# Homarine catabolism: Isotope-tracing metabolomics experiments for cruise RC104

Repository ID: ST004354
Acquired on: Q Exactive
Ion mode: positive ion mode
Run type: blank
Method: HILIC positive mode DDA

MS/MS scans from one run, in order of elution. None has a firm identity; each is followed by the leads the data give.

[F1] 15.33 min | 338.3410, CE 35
intense (>40%): 338.341 [C22H44NO+ precursor]. moderate (10-40%): 57.071 [C4H9+]	69.071 [C5H9+]	71.086 [C5H11+]	81.070 [C6H9+]	83.086 [C6H11+]	95.086 [C7H11+]	97.102 [C7H13+]	100.076 [C5H10NO+]	109.101 [C8H13+]	111.117 [C8H15+]	114.091 [C6H12NO+]	121.101 [C9H13+]	135.117 [C10H15+]	303.304	321.315. faint (<10%): 55.055 [C4H7+]	67.055 [C5H7+]	85.102 [C6H13+]	107.086 [C8H11+]	123.117 [C9H15+]	149.132 [C11H17+].
Call: Ion C22H44NO+, likely [M+H]+ of C22H43NO; structure open. Likely class: Fatty Acyls.

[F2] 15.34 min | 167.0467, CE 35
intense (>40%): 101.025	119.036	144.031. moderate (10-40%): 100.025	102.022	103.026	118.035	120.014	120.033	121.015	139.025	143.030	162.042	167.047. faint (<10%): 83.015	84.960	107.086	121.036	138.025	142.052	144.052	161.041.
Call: No formula scored well. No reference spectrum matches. The spectrum may be mixed.

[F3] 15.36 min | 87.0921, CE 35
intense (>40%): 70.066 [C4H8N+ loss of NH3]. moderate (10-40%): 87.092 [C4H11N2+ precursor]. faint (<10%): 58.066.
Call: Ion C4H11N2+, likely [M+H]+ of C4H10N2; structure open.
Structure candidates for C4H10N2 [M+H]+, most likely first: 2-methylprop-1-ene-1,1-diamine, CC(C)=C(N)N, p=0.11 | 1-imino-2-methylpropan-2-amine, CC(C)(N)C=N, p=0.04 | but-3-ene-1,1-diamine, C=CCC(N)N, p=0.04 | 2-(methylideneamino)propan-2-amine, C=NC(C)(C)N, p=0.04 | pyrrolidin-3-amine, NC1CCNC1, p=0.03 | not listed, p=0.74

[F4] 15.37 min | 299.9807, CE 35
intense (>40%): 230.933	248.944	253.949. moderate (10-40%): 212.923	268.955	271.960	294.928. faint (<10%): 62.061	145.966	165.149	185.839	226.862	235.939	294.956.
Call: Likely inorganic or metal-containing ion.

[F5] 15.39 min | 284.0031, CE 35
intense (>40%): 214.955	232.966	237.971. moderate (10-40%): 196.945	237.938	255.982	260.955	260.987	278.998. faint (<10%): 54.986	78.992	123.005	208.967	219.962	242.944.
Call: Likely inorganic or metal-containing ion.

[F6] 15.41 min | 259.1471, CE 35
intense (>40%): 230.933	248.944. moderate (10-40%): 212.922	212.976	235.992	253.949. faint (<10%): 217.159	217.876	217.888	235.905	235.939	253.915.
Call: Likely inorganic or metal-containing ion.

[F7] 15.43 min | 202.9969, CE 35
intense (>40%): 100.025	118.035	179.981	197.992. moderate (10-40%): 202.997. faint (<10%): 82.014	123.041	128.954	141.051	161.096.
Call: Likely magnesium adduct ion: MgC4H7N2O4S+.

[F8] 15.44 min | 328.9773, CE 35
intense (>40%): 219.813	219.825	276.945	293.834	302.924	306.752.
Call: Likely inorganic or metal-containing ion.

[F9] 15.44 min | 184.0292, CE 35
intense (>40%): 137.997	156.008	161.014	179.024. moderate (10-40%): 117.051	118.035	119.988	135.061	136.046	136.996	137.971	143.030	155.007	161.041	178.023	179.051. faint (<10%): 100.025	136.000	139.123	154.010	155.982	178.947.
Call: Likely iron adduct ion: FeC6H12N2O+. The spectrum may be mixed.

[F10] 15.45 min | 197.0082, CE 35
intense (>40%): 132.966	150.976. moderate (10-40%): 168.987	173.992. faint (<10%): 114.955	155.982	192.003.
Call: Likely inorganic or metal-containing ion.

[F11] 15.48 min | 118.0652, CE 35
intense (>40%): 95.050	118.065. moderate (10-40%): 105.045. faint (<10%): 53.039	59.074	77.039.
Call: Ion formula probably C8H8N+.

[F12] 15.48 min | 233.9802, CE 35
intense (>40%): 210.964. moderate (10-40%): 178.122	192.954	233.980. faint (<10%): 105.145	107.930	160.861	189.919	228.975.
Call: Likely inorganic or metal-containing ion.

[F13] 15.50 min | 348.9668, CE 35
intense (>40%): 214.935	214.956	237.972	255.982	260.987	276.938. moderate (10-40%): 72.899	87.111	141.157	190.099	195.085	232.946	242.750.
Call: Likely inorganic or metal-containing ion.

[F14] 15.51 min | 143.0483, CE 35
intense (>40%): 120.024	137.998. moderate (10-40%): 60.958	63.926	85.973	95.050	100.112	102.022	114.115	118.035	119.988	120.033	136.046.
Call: By mass alone: 95.050 C6H7O+. No formula scored well. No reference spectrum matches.

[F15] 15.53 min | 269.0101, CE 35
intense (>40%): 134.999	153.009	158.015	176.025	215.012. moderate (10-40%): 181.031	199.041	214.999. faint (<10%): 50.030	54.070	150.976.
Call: Likely metal adduct ion.
